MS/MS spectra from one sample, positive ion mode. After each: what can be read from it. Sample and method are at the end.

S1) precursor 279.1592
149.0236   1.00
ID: Likely formula C16H22O4 ([M+H]+, ion C16H23O4+). Likely class: Benzene and substituted derivatives. This scan alone may not settle the call. (p = 0.76). It comes off at 995 s.
Peaks: 149.0236 C8H5O3+
Structure candidates for C16H22O4 [M+H]+, most likely first: Dibutyl phthalate, CCCCOC(=O)c1ccccc1C(=O)OCCCC 0.25; Diisobutyl phthalate, CC(C)COC(=O)c1ccccc1C(=O)OCC(C)C 0.05; Octyl hydrogen phthalate, CCCCCCCCOC(=O)c1ccccc1C(=O)O 0.04; none of these 0.66

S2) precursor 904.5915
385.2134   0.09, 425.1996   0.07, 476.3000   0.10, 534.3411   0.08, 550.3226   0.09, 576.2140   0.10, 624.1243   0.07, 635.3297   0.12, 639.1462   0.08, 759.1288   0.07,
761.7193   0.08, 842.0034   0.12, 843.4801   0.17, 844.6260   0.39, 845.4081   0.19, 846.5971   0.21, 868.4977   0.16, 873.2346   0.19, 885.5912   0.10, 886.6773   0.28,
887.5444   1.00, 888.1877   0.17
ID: Tentative composition C47H87NO13P+. It comes off at 997 s.

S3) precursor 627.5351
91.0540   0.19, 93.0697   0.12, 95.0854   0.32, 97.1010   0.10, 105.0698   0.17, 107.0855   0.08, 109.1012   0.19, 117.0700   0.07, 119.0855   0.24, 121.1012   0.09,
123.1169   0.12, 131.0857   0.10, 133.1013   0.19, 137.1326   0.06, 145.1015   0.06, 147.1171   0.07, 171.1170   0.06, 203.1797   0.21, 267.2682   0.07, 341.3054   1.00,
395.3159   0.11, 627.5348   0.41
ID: Tentative composition C41H71O4+. It comes off at 1002 s.
Peaks: 627.5348 C41H71O4+ (precursor); 395.3159 C24H43O4+; 341.3054 C21H41O3+; 267.2682 C18H35O+; 203.1797 C15H23+; 171.1170 C13H15+; 147.1171 C11H15+; 145.1015 C11H13+; 137.1326 C10H17+; 133.1013 C10H13+; 131.0857 C10H11+; 123.1169 C9H15+; 121.1012 C9H13+; 119.0855 C9H11+; 117.0700 C9H9+; 109.1012 C8H13+; 107.0855 C8H11+; 105.0698 C8H9+; 97.1010 C7H13+; 95.0854 C7H11+; 93.0697 C7H9+; 91.0540 C7H7+

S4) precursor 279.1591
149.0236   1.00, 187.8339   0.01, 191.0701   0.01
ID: Likely formula C16H22O4 ([M+H]+, ion C16H23O4+). Likely class: Benzene and substituted derivatives. (p = 0.82). It comes off at 1003 s.
Peaks: 149.0236 C8H5O3+
Structure candidates for C16H22O4 [M+H]+, most likely first: Dibutyl phthalate, CCCCOC(=O)c1ccccc1C(=O)OCCCC 0.27; Diisobutyl phthalate, CC(C)COC(=O)c1ccccc1C(=O)OCC(C)C 0.05; Octyl hydrogen phthalate, CCCCCCCCOC(=O)c1ccccc1C(=O)O 0.04; none of these 0.64

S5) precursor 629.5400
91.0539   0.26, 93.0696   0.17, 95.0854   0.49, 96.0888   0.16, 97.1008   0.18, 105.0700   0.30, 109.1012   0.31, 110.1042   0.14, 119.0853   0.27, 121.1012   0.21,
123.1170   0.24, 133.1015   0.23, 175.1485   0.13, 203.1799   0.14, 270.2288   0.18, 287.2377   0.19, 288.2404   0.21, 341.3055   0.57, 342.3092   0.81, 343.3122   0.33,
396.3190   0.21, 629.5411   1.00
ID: Tentative composition C41H71O4+. What was isolated is the M+2 isotope of that ion. (p = 0.62). It comes off at 1010 s.

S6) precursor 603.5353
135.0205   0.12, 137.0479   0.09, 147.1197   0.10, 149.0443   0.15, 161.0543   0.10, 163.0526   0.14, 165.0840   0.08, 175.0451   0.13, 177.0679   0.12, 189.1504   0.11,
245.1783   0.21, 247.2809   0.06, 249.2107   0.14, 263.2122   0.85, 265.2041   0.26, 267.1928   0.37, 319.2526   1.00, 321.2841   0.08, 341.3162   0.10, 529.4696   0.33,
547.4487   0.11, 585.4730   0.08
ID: The ion is C39H71O4+. This scan alone may not settle the call. Some main peaks are unassigned, so the spectrum may be mixed. It comes off at 1014 s.

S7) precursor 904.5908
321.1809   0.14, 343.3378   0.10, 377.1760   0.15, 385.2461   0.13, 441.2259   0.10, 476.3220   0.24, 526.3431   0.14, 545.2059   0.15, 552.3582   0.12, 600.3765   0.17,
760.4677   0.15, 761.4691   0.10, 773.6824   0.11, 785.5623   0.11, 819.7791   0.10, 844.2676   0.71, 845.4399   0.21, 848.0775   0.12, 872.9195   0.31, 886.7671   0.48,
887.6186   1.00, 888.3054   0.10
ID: Tentative composition C47H87NO13P+. Some main peaks are unassigned, so the spectrum may be mixed. It comes off at 1017 s.

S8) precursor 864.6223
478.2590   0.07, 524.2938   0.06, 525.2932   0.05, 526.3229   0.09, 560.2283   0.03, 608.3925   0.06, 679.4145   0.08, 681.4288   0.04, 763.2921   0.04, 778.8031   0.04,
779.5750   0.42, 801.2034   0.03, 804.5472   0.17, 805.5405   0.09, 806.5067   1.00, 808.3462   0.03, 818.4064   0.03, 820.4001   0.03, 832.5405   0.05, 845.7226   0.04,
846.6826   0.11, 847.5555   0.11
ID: Tentative composition C46H90NO11S+. This scan alone may not settle the call. Some main peaks are unassigned, so the spectrum may be mixed. It comes off at 1035 s.

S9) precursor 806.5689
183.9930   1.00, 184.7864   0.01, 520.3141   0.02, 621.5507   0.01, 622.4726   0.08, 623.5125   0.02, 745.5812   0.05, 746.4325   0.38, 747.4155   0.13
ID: Tentative composition C46H81NO8P+. (p = 0.64). It comes off at 1048 s.
Peaks: 183.9930 C7H5O4P+•

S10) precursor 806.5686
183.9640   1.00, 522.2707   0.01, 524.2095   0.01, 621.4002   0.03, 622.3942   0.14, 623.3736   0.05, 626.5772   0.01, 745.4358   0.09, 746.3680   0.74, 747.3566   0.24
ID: Tentative composition C46H81NO8P+. It comes off at 1067 s.

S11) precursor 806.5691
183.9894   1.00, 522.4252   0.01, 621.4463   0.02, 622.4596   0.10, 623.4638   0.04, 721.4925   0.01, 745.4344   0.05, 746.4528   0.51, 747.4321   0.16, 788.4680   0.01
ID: The ion is C46H81NO8P+. This scan alone may not settle the call. It comes off at 1078 s.

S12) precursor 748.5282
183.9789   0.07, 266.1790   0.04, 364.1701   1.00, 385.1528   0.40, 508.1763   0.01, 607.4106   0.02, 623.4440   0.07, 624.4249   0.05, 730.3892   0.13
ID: Tentative composition C43H75NO7P+. It comes off at 1178 s.

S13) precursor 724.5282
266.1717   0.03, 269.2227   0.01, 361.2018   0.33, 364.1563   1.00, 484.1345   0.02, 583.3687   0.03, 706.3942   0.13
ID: Tentative composition C41H75NO7P+. It comes off at 1204 s.

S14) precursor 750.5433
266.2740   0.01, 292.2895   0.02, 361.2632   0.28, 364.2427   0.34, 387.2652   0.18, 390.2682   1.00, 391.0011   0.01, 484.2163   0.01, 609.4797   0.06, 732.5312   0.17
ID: Tentative composition C43H77NO7P+. Likely class: Glycerophospholipids. This scan alone may not settle the call. (p = 0.82). It comes off at 1213 s.
Peaks: 732.5312 C43H75NO6P+ (loss of H2O); 387.2652 C21H40O4P+

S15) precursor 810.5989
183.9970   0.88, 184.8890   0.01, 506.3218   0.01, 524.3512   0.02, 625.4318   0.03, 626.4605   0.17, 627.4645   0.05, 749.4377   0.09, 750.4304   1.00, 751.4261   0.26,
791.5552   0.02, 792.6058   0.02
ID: The ion is C46H85NO8P+. Some main peaks are unassigned, so the spectrum may be mixed. It comes off at 1253 s.

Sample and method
Acquired on: LTQ Velos ETD
Study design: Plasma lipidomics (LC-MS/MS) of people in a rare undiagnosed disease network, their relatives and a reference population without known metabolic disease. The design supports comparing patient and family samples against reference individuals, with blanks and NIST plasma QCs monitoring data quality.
Run type: pooled QC
Method: LC-MS/MS lipidomics positive mode
Study: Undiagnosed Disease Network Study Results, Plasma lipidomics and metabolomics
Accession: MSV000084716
